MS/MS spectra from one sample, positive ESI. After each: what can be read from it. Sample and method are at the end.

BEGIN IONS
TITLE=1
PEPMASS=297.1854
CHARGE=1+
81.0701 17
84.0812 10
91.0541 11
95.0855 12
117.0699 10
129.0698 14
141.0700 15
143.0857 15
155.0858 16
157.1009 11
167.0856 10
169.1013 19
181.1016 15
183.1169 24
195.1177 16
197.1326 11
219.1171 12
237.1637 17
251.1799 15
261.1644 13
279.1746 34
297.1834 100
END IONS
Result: Losses from the precursor: H2O to 279.1746, 2 H2O to 261.1644, CH2O2 to 251.1799, C2H4O2 to 237.1637. Low-mass fragments fit 169.1013 C13H13+, 157.1009 C12H13+, 155.0858 C12H11+, 143.0857 C11H11+, 141.0700 C11H9+, 129.0698 C10H9+, 117.0699 C9H9+, 95.0855 C7H11+, 91.0541 C7H7+, 84.0812 C5H10N+, 81.0701 C6H9+. Possible markers: 91.0541 (benzyl or tropylium), 84.0812 (lysine or pipecolate immonium). RT 3.5 min.

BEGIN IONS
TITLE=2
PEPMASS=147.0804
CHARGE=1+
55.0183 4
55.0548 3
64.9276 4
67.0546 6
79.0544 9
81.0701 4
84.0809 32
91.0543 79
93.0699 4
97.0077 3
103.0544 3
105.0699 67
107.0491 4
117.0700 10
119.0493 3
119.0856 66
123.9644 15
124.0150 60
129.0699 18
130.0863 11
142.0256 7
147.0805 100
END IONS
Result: Losses from the precursor: H2O to 129.0699, CO to 119.0856, CH2O to 117.0700, C2H2O to 105.0699. Low-mass fragments fit 129.0699 C10H9+, 119.0856 C9H11+, 117.0700 C9H9+, 107.0491 C7H7O+, 105.0699 C8H9+, 91.0543 C7H7+, 84.0809 C5H10N+, 79.0544 C6H7+, 67.0546 C5H7+, 55.0183 C3H3O+. Possible markers: 91.0543 (benzyl or tropylium), 84.0809 (lysine or pipecolate immonium). RT 3.6 min.

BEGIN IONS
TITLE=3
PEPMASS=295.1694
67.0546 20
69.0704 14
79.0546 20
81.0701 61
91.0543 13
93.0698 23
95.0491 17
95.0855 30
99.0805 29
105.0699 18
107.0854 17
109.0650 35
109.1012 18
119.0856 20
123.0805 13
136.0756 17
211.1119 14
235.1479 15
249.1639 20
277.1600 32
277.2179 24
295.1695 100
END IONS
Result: Losses from the precursor: H2O to 277.1600, CH2O2 to 249.1639, C2H4O2 to 235.1479. Low-mass fragments fit 123.0805 C8H11O+, 119.0856 C9H11+, 109.1012 C8H13+, 109.0650 C7H9O+, 107.0854 C8H11+, 105.0699 C8H9+, 99.0805 C6H11O+, 95.0855 C7H11+, 95.0491 C6H7O+, 93.0698 C7H9+, 91.0543 C7H7+, 81.0701 C6H9+, 79.0546 C6H7+, 69.0704 C5H9+, 67.0546 C5H7+. Possible markers: 91.0543 (benzyl or tropylium). RT 3.7 min.

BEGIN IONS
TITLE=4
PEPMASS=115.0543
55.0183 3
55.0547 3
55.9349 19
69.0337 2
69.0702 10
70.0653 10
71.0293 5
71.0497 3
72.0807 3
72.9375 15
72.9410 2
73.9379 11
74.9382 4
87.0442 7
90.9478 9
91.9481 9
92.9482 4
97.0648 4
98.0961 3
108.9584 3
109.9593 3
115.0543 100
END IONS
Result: Reads as inorganic or metal-containing ion. This scan alone may not settle the call. RT 3.5 min.

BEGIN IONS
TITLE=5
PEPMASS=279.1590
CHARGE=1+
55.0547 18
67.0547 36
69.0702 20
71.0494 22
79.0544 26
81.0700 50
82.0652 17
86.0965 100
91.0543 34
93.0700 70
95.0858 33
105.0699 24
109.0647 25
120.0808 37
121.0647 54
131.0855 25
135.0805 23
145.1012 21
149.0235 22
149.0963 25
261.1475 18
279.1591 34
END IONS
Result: Losses from the precursor: H2O to 261.1475. Low-mass fragments fit 149.0963 C10H13O+, 135.0805 C9H11O+, 121.0647 C8H9O+, 120.0808 C8H10N+, 109.0647 C7H9O+, 105.0699 C8H9+, 95.0858 C7H11+, 93.0700 C7H9+, 91.0543 C7H7+, 86.0965 C5H12N+, 82.0652 C5H8N+, 81.0700 C6H9+, 79.0544 C6H7+, 71.0494 C4H7O+, 69.0702 C5H9+, 67.0547 C5H7+, 55.0547 C4H7+. Possible markers: 120.0808 (phenylalanine immonium), 91.0543 (benzyl or tropylium), 86.0965 (leucine or isoleucine immonium). RT 3.9 min.

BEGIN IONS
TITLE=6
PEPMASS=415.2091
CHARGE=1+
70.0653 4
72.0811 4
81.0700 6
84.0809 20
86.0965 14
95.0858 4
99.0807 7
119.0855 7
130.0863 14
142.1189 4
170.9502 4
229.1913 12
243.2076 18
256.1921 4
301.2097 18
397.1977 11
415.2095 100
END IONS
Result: Losses from the precursor: H2O to 397.1977. Low-mass fragments fit 130.0863 C6H12NO2+, 119.0855 C9H11+, 99.0807 C6H11O+, 95.0858 C7H11+, 86.0965 C5H12N+, 84.0809 C5H10N+, 81.0700 C6H9+, 72.0811 C4H10N+, 70.0653 C4H8N+. Possible markers: 86.0965 (leucine or isoleucine immonium), 84.0809 (lysine or pipecolate immonium), 70.0653 (proline immonium). RT 3.6 min.

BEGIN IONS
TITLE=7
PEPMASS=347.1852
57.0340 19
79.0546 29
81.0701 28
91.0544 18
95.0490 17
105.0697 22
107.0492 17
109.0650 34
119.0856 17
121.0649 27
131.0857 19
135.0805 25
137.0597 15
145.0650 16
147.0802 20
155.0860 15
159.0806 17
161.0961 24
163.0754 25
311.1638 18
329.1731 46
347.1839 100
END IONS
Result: Composition C20H27O5+; not identified further. RT 3.6 min.
Annotated peaks: 57.0340: C3H5O+; 79.0546: C6H7+; 81.0701: C6H9+; 91.0544: C7H7+; 95.0490: C6H7O+; 105.0697: C8H9+; 107.0492: C7H7O+; 109.0650: C7H9O+; 119.0856: C9H11+; 121.0649: C8H9O+; 135.0805: C9H11O+; 137.0597: C8H9O2+; 145.0650: C10H9O+; 147.0802: C10H11O+; 155.0860: C12H11+ (loss of C8H16O5); 159.0806: C11H11O+ (loss of C9H16O4); 161.0961: C11H13O+ (loss of C9H14O4); 163.0754: C10H11O2+ (loss of C10H16O3); 311.1638: C20H23O3+ (loss of 2 H2O); 347.1839: C20H27O5+ (precursor)

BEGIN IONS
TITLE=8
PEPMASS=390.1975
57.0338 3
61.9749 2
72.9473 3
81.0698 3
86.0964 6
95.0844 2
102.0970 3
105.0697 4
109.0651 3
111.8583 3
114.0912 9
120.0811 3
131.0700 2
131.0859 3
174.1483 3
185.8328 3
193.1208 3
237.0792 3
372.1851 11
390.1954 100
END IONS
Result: Low-mass fragments fit 131.0700 C6H11O3+, 120.0811 C8H10N+, 114.0912 C6H12NO+, 109.0651 C7H9O+, 105.0697 C8H9+, 86.0964 C5H12N+, 81.0698 C6H9+, 57.0338 C3H5O+. Possible markers: 120.0811 (phenylalanine immonium), 86.0964 (leucine or isoleucine immonium). RT 3.6 min.

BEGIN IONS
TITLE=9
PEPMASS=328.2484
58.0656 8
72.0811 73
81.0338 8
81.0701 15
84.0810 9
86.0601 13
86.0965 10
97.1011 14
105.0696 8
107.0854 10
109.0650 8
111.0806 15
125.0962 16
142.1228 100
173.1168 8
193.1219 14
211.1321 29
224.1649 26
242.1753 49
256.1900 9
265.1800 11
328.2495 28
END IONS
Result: Tentative composition C18H34NO4+. Another ion of the same compound would help confirm this. RT 3.7 min.
Annotated peaks: 58.0656: C3H8N+; 72.0811: C4H10N+; 81.0338: C5H5O+; 81.0701: C6H9+; 84.0810: C5H10N+; 86.0601: C4H8NO+; 86.0965: C5H12N+; 97.1011: C7H13+; 105.0696: C8H9+; 107.0854: C8H11+; 109.0650: C7H9O+; 111.0806: C7H11O+; 125.0962: C8H13O+; 142.1228: C8H16NO+ (loss of C10H18O3); 173.1168: C9H17O3+ (loss of C9H17NO); 211.1321: C12H19O3+ (loss of C6H15NO); 224.1649: C13H22NO2+ (loss of C5H12O2); 242.1753: C13H24NO3+ (loss of C5H10O); 256.1900: C14H26NO3+ (loss of C4H8O); 265.1800: C16H25O3+ (loss of C2H9NO); 328.2495: C18H34NO4+ (precursor)

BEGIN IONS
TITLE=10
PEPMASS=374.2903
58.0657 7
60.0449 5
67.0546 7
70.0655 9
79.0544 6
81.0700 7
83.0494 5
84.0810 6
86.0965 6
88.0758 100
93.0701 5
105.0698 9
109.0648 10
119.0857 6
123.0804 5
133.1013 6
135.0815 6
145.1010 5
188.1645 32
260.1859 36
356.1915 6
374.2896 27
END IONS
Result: Tentative composition C20H40NO5+. RT 3.8 min.
Structure candidates for C20H36O5 [M+NH4]+, most likely first: PGF1alpha (LMFA03010137), CCCCCC(O)C=CC1C(O)CC(O)C1CCCCCCC(=O)O: 0.30; none of these: 0.70
Annotated peaks: 58.0657: C3H8N+; 60.0449: C2H6NO+; 67.0546: C5H7+; 70.0655: C4H8N+; 79.0544: C6H7+; 81.0700: C6H9+; 83.0494: C5H7O+; 84.0810: C5H10N+; 86.0965: C5H12N+; 88.0758: C4H10NO+; 93.0701: C7H9+; 105.0698: C8H9+; 109.0648: C7H9O+; 119.0857: C9H11+; 123.0804: C8H11O+; 135.0815: C9H11O+; 188.1645: C10H22NO2+ (loss of C10H18O3); 260.1859: C13H26NO4+ (loss of C7H14O); 374.2896: C20H40NO5+ (precursor)

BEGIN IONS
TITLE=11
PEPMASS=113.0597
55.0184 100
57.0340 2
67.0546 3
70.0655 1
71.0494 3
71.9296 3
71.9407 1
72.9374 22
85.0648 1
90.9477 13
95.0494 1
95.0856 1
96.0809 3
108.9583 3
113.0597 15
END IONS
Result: Composition C6H9O2+; not identified further. This scan alone may not settle the call. RT 3.7 min.
Structure candidates for C6H10O3 [M+H-H2O]+, most likely first: 2-hydroxypropyl prop-2-enoate, C=CC(=O)OCC(C)O: 0.08; 3-hydroxypropyl prop-2-enoate, C=CC(=O)OCCCO: 0.03; none of these: 0.89
Annotated peaks: 55.0184: C3H3O+ (loss of C3H6O); 113.0597: C6H9O2+ (precursor)

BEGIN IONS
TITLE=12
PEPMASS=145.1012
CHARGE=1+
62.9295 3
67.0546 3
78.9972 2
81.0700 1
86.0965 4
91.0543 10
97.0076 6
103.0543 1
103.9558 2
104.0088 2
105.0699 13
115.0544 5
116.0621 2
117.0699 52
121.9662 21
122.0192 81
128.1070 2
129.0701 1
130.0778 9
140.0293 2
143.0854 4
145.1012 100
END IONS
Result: Composition C11H13+; not identified further. RT 3.7 min.

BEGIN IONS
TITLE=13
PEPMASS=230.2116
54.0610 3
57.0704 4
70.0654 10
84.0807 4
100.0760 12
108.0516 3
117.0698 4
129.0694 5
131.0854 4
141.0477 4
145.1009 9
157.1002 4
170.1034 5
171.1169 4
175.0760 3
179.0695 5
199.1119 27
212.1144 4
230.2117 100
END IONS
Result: Ion C13H28NO2+, likely [M+H]+ of C13H27NO2; structure open. RT 3.6 min.

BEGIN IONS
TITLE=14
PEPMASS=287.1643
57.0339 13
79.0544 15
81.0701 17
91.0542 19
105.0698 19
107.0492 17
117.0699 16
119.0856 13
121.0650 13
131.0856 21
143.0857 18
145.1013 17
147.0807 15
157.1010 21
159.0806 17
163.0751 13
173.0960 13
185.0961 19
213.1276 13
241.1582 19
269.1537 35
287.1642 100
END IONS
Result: Losses from the precursor: H2O to 269.1537, CH2O2 to 241.1582. Low-mass fragments fit 157.1010 C12H13+, 143.0857 C11H11+, 121.0650 C8H9O+, 119.0856 C9H11+, 117.0699 C9H9+, 107.0492 C7H7O+, 105.0698 C8H9+, 91.0542 C7H7+, 81.0701 C6H9+, 79.0544 C6H7+, 57.0339 C3H5O+. Possible markers: 91.0542 (benzyl or tropylium). RT 3.6 min.

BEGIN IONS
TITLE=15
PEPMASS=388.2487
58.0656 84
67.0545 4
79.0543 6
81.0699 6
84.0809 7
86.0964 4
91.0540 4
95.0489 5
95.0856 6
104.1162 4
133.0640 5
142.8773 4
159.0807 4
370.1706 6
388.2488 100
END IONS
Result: Tentative composition C23H34NO4+. RT 3.7 min.
Structure candidates for C23H33NO4 [M+H]+, most likely first: CC1CC(OC(=O)C(OC(=O)C2CCCC2)c2ccccc2)CC(C)(C)N1C: 0.13; none of these: 0.87
Annotated peaks: 58.0656: C3H8N+; 67.0545: C5H7+; 79.0543: C6H7+; 81.0699: C6H9+; 84.0809: C5H10N+; 86.0964: C5H12N+; 91.0540: C7H7+; 95.0489: C6H7O+; 95.0856: C7H11+; 133.0640: C9H9O+; 159.0807: C11H11O+; 388.2488: C23H34NO4+ (precursor)

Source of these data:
Source given for the study: environmental samples
Acquired on: Q Exactive
Sample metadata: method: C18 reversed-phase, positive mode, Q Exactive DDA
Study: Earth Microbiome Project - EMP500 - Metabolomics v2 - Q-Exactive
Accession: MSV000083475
